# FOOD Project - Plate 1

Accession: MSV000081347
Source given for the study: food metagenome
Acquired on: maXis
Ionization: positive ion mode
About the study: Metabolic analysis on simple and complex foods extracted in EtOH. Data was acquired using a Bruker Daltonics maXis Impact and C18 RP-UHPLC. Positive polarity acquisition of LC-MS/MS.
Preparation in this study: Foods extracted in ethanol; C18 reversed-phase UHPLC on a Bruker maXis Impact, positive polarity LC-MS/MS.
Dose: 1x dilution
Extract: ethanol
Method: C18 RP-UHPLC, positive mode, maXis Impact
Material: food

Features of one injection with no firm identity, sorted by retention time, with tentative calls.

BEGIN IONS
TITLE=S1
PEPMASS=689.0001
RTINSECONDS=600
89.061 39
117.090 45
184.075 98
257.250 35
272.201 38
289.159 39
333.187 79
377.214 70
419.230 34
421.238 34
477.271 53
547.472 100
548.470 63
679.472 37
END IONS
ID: Fragments with one fitting formula: 89.061 C4H9O2+. Often a marker: 89.061 (polyethylene glycol unit); isomers are possible. No confident formula. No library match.

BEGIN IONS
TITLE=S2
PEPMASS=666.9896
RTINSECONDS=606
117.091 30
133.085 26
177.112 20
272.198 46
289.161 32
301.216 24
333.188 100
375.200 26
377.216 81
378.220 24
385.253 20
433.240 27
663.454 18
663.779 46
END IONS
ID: No confident formula. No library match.

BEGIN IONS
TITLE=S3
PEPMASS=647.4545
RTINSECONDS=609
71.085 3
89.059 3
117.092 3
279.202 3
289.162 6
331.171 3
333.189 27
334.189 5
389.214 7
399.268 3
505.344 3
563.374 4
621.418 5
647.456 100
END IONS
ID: Fragments with one fitting formula: 89.059 C4H9O2+, 71.085 C5H11+. No confident formula. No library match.
